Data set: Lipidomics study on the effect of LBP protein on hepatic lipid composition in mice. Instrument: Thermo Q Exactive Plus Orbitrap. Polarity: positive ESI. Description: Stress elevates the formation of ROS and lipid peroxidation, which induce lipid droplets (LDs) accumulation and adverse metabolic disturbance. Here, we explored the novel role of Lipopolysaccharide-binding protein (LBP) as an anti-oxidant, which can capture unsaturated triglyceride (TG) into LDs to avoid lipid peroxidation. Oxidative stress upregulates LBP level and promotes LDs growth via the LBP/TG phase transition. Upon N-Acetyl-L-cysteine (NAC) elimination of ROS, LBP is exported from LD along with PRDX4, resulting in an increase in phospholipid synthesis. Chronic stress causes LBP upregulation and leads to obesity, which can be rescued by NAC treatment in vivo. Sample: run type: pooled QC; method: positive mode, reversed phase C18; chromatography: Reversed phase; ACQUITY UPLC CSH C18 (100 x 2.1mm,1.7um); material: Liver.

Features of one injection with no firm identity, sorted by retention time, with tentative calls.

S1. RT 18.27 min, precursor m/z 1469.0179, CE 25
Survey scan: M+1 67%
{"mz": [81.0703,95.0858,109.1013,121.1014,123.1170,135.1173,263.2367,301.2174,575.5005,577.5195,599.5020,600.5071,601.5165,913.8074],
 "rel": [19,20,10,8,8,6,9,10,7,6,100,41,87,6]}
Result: Composition C81H148NO17P2+; not identified further. Much of the strong signal is not assigned to this ion.

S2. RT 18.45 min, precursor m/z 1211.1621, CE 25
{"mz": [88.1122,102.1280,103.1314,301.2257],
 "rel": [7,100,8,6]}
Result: Fragments with one fitting formula: 102.1280 C6H16N+, 88.1122 C5H14N+.

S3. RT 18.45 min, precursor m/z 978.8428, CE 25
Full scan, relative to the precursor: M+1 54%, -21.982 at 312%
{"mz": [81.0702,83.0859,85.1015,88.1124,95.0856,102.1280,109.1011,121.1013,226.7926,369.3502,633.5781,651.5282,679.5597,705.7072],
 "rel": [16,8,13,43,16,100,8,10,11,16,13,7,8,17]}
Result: Fragments with one fitting formula: 121.1013 C9H13+, 109.1011 C8H13+, 102.1280 C6H16N+, 95.0856 C7H11+, 88.1124 C5H14N+, 85.1015 C6H13+, 83.0859 C6H11+, 81.0702 C6H9+.

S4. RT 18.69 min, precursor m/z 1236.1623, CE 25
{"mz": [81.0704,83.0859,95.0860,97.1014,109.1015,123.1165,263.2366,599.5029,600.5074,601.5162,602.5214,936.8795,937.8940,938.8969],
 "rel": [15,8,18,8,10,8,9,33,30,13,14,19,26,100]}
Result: Fragments with one fitting formula: 123.1165 C9H15+, 109.1015 C8H13+, 97.1014 C7H13+, 95.0860 C7H11+, 83.0859 C6H11+, 81.0704 C6H9+.

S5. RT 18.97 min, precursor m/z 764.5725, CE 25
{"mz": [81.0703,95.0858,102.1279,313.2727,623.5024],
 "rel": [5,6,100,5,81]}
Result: Fragments with one fitting formula: 102.1279 C6H16N+, 95.0858 C7H11+, 81.0703 C6H9+. The spectrum may be mixed.

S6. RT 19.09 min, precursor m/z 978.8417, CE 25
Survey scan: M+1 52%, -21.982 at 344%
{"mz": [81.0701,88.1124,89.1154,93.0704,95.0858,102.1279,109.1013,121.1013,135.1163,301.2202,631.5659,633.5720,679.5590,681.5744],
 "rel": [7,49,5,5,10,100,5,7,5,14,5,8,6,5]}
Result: Fragments with one fitting formula: 121.1013 C9H13+, 102.1279 C6H16N+, 95.0858 C7H11+, 88.1124 C5H14N+, 81.0701 C6H9+.

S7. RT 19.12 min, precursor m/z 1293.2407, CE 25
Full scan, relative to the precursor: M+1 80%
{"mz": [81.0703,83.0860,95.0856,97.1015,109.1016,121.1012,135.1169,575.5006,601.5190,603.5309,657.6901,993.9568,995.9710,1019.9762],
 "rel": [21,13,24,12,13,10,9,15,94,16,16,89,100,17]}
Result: Fragments with one fitting formula: 135.1169 C10H15+, 121.1012 C9H13+, 109.1016 C8H13+, 97.1015 C7H13+, 95.0856 C7H11+, 83.0860 C6H11+, 81.0703 C6H9+.

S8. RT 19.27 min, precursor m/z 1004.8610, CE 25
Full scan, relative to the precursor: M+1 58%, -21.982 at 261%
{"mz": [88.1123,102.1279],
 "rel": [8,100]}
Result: Best ion formula, uncertain: C65H114NO6+. Estimated probability 0.71.

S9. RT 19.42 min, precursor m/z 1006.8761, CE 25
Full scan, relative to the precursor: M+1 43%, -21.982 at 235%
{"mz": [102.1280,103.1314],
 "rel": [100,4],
 "ion": ["C6H16N+",""]}
Result: Best ion formula, uncertain: C63H117NNaO6+. Another ion of the same compound would help confirm this. Estimated probability 0.84.

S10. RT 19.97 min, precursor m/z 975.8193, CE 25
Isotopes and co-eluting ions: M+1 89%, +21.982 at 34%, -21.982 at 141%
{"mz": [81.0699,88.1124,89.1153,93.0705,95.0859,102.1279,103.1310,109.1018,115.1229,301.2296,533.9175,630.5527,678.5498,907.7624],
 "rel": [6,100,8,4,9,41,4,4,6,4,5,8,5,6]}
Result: Fragments with one fitting formula: 115.1229 C6H15N2+, 102.1279 C6H16N+, 95.0859 C7H11+, 88.1124 C5H14N+, 81.0699 C6H9+.

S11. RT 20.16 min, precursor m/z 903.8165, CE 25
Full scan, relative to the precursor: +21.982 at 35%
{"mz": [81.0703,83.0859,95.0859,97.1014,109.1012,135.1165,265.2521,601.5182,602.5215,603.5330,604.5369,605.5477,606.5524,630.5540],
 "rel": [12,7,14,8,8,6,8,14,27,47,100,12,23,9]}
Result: Composition C57H108NO6+; not identified further. The selected precursor is its M+1 isotope peak.

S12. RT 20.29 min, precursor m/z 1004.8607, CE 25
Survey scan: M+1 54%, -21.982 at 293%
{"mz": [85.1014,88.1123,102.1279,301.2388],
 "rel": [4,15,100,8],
 "ion": ["C6H13+","","","C17H33O4+"]}
Result: Best ion formula, uncertain: C65H114NO6+. Likely class: Glycerolipids. Estimated probability 0.80.

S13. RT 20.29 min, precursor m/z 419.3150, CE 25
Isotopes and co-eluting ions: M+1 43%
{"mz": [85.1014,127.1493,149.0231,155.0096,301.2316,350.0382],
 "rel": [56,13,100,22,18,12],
 "ion": ["C6H13+","C9H19+","C8H5O3+","","",""]}
Result: Ion C26H43O4+, likely [M+H]+ of C26H42O4; structure open. Likely class: Benzene and substituted derivatives. Estimated probability 0.96.
Ranked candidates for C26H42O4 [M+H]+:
- Diisononyl phthalate, CC(C)CCCCCCOC(=O)c1ccccc1C(=O)OCCCCCCC(C)C (30%)
- Bis(3,5,5-trimethylhexyl) phthalate, CC(CCOC(=O)c1ccccc1C(=O)OCCC(C)CC(C)(C)C)CC(C)(C)C (6%)
- Dinonyl phthalate, CCCCCCCCCOC(=O)c1ccccc1C(=O)OCCCCCCCCC (5%)
- not listed (59%)

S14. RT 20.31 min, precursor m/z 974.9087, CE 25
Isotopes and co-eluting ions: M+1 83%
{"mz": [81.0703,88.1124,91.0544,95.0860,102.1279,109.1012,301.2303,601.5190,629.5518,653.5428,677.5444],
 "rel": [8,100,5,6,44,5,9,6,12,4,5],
 "ion": ["C6H9+","","C7H7+","C7H11+","","C8H13+","","","","",""]}
Result: Best ion formula, uncertain: C62H120NO6+. Likely class: Glycerolipids. Estimated probability 0.86.

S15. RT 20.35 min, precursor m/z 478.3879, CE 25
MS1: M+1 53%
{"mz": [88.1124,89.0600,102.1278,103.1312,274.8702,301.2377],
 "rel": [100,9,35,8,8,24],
 "ion": ["C5H14N+","","C6H16N+","","","C17H33O4+"]}
Result: Best ion formula, uncertain: C29H52NO4+. Likely class: Steroids and steroid derivatives. Estimated probability 0.83.
